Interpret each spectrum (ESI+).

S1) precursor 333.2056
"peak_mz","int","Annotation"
"71.0499","0.055","C4H7O+"
"100.1125","0.040",""
"107.0858","0.260","C8H11+"
"109.1014","0.102","C8H13+"
"125.0962","0.189","C8H13O+"
"153.0910","0.451","C9H13O2+ (loss of C11H16O2)"
"154.0944","0.042",""
"193.1225","0.087","C12H17O2+ (loss of C8H12O2)"
"207.1015","0.846","C12H15O3+ (loss of C8H14O)"
"208.1047","0.107",""
"225.1122","0.075","C12H17O4+ (loss of C8H12)"
"257.1534","0.117","C17H21O2+ (loss of C3H8O2)"
"263.1641","0.228","C16H23O3+ (loss of C4H6O)"
"275.1639","1.000","C17H23O3+ (loss of C3H6O)"
"276.1676","0.181",""
"315.1952","0.073","C20H27O3+ (loss of H2O)"
"315.2314","0.075",""
Annotation: [M+H]+ of C20H28O4; a weak lead is Cannabichromanon, CCCCCc1cc(O)c2c(c1)OC(C)(C)C(CCC(C)=O)C2=O or something close to it. Likely class: Benzopyrans. Retention time: 147 s.
Structure candidates for C20H28O4 [M+H]+, most likely first: 0.47 Cannabichromanon, CCCCCc1cc(O)c2c(c1)OC(C)(C)C(CCC(C)=O)C2=O; 0.53 none of these

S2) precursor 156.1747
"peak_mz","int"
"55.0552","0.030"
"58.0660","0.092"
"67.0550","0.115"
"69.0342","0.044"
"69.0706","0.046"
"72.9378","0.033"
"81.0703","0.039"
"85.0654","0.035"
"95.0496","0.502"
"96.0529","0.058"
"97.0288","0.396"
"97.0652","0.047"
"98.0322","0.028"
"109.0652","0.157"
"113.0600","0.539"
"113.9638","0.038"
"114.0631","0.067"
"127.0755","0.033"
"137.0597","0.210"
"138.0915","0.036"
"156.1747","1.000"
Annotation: Tentative composition C10H22N+. Some main peaks are unassigned, so the spectrum may be mixed. Retention time: 147 s.

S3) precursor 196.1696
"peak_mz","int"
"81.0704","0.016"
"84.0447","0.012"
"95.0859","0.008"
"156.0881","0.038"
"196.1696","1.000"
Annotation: Tentative composition C12H22NO+. Retention time: 148 s.

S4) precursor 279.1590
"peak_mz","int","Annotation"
"57.0708","0.125","C4H9+"
"149.0233","1.000","C8H5O3+ (loss of C8H18O)"
"150.0267","0.069",""
Annotation: Likely formula C16H22O4 ([M+H]+, ion C16H23O4+). Likely class: Benzene and substituted derivatives. Retention time: 149 s.
Structure candidates for C16H22O4 [M+H]+, most likely first: 0.30 Dibutyl phthalate, CCCCOC(=O)c1ccccc1C(=O)OCCCC; 0.11 Diisobutyl phthalate, CC(C)COC(=O)c1ccccc1C(=O)OCC(C)C; 0.59 none of these

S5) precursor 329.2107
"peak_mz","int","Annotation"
"69.0706","0.183","C5H9+"
"89.0603","0.156",""
"95.0858","0.164","C7H11+"
"98.9845","1.000",""
"99.0445","0.221","C5H7O2+"
"100.1126","0.243",""
"107.0860","0.529","C8H11+"
"109.1014","0.176","C8H13+"
"125.0963","0.173","C8H13O+"
"131.0853","0.157","C10H11+ (loss of C11H18O3)"
"193.1222","0.374","C12H17O2+ (loss of C9H12O)"
"207.1016","0.157","C12H15O3+ (loss of C9H14)"
"217.1222","0.348","C14H17O2+ (loss of C7H12O)"
"231.1376","0.375","C15H19O2+ (loss of C6H10O)"
"259.1688","0.186","C17H23O2+ (loss of C4H6O)"
"271.1688","0.691","C18H23O2+ (loss of C3H6O)"
"273.1487","0.156","C17H21O3+ (loss of C4H8)"
"286.1555","0.307","C18H22O3+•"
"287.1636","0.518","C18H23O3+ (loss of C3H6)"
"287.1997","0.211","C19H27O2+ (loss of C2H2O)"
"311.2004","0.498","C21H27O2+ (loss of H2O)"
"329.2123","0.869","C21H29O3+ precursor"
Annotation: Likely formula C21H28O3 ([M+H]+, ion C21H29O3+). Likely class: Benzopyrans. Retention time: 150 s.
Structure candidates for C21H28O3 [M+H]+, most likely first: 0.08 CCCCCc1cc(O)c2c(c1)OC(C)(C)C1=C2C(=O)C(C)CC1; 0.08 CCCCCc1cc(O)c2c(c1)OC(C)(C)C1=C2CC(C)CC1=O; 0.84 none of these

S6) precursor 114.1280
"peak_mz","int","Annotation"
"53.0030","0.129",""
"55.0550","0.060","C4H7+ (loss of C3H9N)"
"56.0503","0.159","C3H6N+ (loss of C4H10)"
"56.9657","0.063",""
"57.0343","0.075",""
"57.0707","0.063","C4H9+ (loss of C3H7N)"
"58.0659","0.065","C3H8N+ (loss of C4H8)"
"59.0501","0.351",""
"69.0705","0.141","C5H9+ (loss of C2H7N)"
"70.0659","1.000","C4H8N+ (loss of C3H8)"
"70.0739","0.135",""
"71.0498","0.069",""
"71.0862","0.378","C5H11+ (loss of C2H5N)"
"72.0451","0.402",""
"74.0970","0.143","C4H12N+ (loss of C3H4)"
"80.0581","0.051",""
"84.0451","0.077",""
"98.0606","0.042",""
"98.0967","0.131","C6H12N+ (loss of CH4)"
Annotation: Likely formula C7H15N ([M+H]+, ion C7H16N+). This scan alone may not settle the call. Retention time: 151 s.
Structure candidates for C7H15N [M+H]+, most likely first: 0.11 Azocane, C1CCCNCCC1; 0.05 2,6-Dimethylpiperidine, CC1CCCC(C)N1; 0.04 2-ethylpiperidine, CCC1CCCCN1; 0.04 2,4-dimethylpiperidine, CC1CCNC(C)C1; 0.76 none of these

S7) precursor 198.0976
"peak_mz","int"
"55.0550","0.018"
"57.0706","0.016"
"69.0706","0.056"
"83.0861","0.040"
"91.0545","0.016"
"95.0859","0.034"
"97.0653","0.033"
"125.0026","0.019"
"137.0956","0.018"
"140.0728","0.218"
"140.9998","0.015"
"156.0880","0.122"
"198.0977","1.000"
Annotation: Losses from the precursor: C2H2O to 156.0880. Formula: undetermined. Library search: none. Retention time: 151 s.

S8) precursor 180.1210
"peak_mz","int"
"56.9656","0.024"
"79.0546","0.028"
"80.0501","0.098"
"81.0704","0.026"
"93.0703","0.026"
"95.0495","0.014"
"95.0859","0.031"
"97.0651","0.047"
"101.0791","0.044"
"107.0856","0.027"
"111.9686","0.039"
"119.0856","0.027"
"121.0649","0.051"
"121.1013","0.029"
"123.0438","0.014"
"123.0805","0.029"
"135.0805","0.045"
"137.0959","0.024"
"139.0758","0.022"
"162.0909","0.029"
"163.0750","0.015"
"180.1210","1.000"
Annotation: Formula: undetermined. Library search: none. Retention time: 152 s.

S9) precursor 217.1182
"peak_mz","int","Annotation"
"53.0394","0.044","C4H5+ (loss of C5H12N2O4)"
"57.0707","0.040","C4H9+ (loss of C5H8N2O4)"
"72.0451","0.030","C3H6NO+ (loss of C6H11NO3)"
"73.0291","0.132","C3H5O2+ (loss of C6H12N2O2)"
"89.0602","0.096","C4H9O2+ (loss of C5H8N2O2)"
"95.0495","0.134","C6H7O+ (loss of C3H10N2O3)"
"96.0529","0.017",""
"99.0446","0.018","C5H7O2+ (loss of C4H10N2O2)"
"105.0450","0.044","C6H5N2+ (loss of C3H12O4)"
"111.0443","0.098","C6H7O2+ (loss of C3H10N2O2)"
"113.0712","0.045","C5H9N2O+ (loss of C4H8O3)"
"129.0659","0.300","C5H9N2O2+ (loss of C4H8O2)"
"142.0037","0.015",""
"142.9960","0.284",""
"143.9995","0.016",""
"155.0702","0.131","C8H11O3+ (loss of CH6N2O)"
"158.0602","0.015",""
"159.0553","0.016",""
"160.0220","0.120",""
"173.0809","0.131","C8H13O4+ (loss of CH4N2)"
"183.1018","0.040",""
"217.1186","1.000","C9H17N2O4+ precursor"
Annotation: Tentative composition C9H17N2O4+. This spectrum alone may not be enough to confirm it. Retention time: 154 s.

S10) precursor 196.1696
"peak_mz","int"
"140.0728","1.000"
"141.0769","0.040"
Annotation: Ion formula C12H22NO+; adduct and structure open. This scan alone may not settle the call. Some main peaks are unassigned, so the spectrum may be mixed. Retention time: 156 s.

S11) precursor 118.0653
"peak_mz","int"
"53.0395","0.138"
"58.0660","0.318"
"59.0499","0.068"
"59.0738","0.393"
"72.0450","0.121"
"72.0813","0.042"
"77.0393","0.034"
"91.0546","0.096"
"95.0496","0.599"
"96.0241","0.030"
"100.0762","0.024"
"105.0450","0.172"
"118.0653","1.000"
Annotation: Tentative composition C8H8N+. This spectrum alone may not be enough to confirm it. Retention time: 156 s.

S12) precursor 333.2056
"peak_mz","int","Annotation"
"71.0499","0.058","C4H7O+"
"107.0859","0.260","C8H11+"
"109.1015","0.099","C8H13+"
"125.0962","0.228","C8H13O+"
"153.0909","0.494","C9H13O2+ (loss of C11H16O2)"
"193.1223","0.087","C12H17O2+ (loss of C8H12O2)"
"207.1014","0.942","C12H15O3+ (loss of C8H14O)"
"208.1047","0.100",""
"225.1118","0.075","C12H17O4+ (loss of C8H12)"
"233.1537","0.048","C15H21O2+ (loss of C5H8O2)"
"257.1539","0.082","C17H21O2+ (loss of C3H8O2)"
"263.1636","0.232","C16H23O3+ (loss of C4H6O)"
"264.1671","0.044",""
"275.1638","1.000","C17H23O3+ (loss of C3H6O)"
"276.1671","0.215",""
"315.1956","0.089","C20H27O3+ (loss of H2O)"
"315.2323","0.092",""
Annotation: [M+H]+ of C20H28O4; a weak lead is Cannabichromanon, CCCCCc1cc(O)c2c(c1)OC(C)(C)C(CCC(C)=O)C2=O or something close to it. Likely class: Benzopyrans. Retention time: 157 s.
Structure candidates for C20H28O4 [M+H]+, most likely first: 0.47 Cannabichromanon, CCCCCc1cc(O)c2c(c1)OC(C)(C)C(CCC(C)=O)C2=O; 0.53 none of these

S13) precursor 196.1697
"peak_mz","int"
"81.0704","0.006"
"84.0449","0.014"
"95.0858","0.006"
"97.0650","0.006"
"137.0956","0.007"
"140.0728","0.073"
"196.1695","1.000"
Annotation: Tentative composition C12H22NO+. This scan alone may not settle the call. Retention time: 158 s.

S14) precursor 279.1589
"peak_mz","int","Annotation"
"57.0708","0.118","C4H9+"
"100.0762","0.076",""
"113.0600","0.312","C6H9O2+ (loss of C10H14O2)"
"149.0233","1.000","C8H5O3+ (loss of C8H18O)"
"150.0266","0.071",""
Annotation: Likely formula C16H22O4 ([M+H]+, ion C16H23O4+). Retention time: 158 s.
Structure candidates for C16H22O4 [M+H]+, most likely first: 0.30 Dibutyl phthalate, CCCCOC(=O)c1ccccc1C(=O)OCCCC; 0.06 Diisobutyl phthalate, CC(C)COC(=O)c1ccccc1C(=O)OCC(C)C; 0.03 Octyl hydrogen phthalate, CCCCCCCCOC(=O)c1ccccc1C(=O)O; 0.61 none of these

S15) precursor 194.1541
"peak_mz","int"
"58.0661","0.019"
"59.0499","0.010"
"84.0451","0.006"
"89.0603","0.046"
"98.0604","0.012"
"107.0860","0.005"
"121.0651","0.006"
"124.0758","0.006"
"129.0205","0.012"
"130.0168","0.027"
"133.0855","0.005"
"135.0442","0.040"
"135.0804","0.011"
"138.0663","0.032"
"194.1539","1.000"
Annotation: Losses from the precursor: C3H9N to 135.0804. Low-mass fragments fit 135.0804 C9H11O+, 124.0758 C7H10NO+, 121.0651 C8H9O+, 107.0860 C8H11+, 98.0604 C5H8NO+. Formula: undetermined. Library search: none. Retention time: 161 s.

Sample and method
Species named by the depositors: Water
Study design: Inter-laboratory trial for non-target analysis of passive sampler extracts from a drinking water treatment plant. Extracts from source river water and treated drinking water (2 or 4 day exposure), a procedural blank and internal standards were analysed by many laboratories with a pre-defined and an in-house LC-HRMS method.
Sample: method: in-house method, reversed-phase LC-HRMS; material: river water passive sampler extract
